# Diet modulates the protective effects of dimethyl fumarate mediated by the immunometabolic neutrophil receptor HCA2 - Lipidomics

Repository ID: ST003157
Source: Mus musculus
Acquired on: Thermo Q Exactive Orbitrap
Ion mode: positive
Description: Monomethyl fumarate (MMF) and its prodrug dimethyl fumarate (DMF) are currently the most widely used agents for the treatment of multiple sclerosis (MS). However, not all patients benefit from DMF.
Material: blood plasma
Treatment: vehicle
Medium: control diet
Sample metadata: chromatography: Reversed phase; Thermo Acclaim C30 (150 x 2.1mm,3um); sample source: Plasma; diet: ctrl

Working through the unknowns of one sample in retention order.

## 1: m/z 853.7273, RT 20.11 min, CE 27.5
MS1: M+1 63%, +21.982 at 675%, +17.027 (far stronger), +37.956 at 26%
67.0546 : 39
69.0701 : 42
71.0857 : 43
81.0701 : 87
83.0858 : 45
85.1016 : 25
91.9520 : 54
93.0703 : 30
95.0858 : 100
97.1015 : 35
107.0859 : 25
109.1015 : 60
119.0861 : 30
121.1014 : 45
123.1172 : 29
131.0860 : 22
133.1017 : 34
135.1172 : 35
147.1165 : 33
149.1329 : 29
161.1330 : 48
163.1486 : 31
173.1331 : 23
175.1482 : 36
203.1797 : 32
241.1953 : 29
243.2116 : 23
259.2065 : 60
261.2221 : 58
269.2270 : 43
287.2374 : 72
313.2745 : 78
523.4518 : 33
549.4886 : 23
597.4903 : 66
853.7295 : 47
Tentative composition C55H97O6+.
Fragment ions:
67.0546: C5H7+
69.0701: C5H9+
71.0857: C5H11+
81.0701: C6H9+
83.0858: C6H11+
85.1016: C6H13+
93.0703: C7H9+
95.0858: C7H11+
97.1015: C7H13+
107.0859: C8H11+
109.1015: C8H13+
119.0861: C9H11+
121.1014: C9H13+
123.1172: C9H15+
131.0860: C10H11+
133.1017: C10H13+
135.1172: C10H15+
147.1165: C11H15+
149.1329: C11H17+
161.1330: C12H17+
163.1486: C12H19+
173.1331: C13H17+
175.1482: C13H19+
203.1797: C15H23+
241.1953: C18H25+
243.2116: C18H27+
259.2065: C18H27O+
261.2221: C18H29O+
269.2270: C20H29+
287.2374: C20H31O+
313.2745: C19H37O3+
523.4518: C36H59O2+
549.4886: C35H65O4+
597.4903: C39H65O4+
853.7295: C55H97O6+ (precursor)

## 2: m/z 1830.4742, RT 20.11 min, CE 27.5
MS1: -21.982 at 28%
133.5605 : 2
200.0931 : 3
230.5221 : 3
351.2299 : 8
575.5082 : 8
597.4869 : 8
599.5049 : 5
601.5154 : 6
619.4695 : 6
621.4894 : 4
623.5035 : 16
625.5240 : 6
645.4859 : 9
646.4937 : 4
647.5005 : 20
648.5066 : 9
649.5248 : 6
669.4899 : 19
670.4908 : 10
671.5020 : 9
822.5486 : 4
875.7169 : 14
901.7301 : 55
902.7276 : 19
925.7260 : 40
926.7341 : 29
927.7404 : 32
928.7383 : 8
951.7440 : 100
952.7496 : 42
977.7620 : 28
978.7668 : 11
Tentative composition C120H197O12+. This ion alone may not settle the call. Some main peaks are unassigned, so the spectrum may be mixed.

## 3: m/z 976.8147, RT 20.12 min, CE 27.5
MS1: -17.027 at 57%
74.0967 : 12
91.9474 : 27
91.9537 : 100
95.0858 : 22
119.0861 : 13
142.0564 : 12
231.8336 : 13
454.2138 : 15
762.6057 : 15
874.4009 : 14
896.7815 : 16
Small ions: 119.0861 C9H11+, 95.0858 C7H11+, 74.0967 C4H12N+.
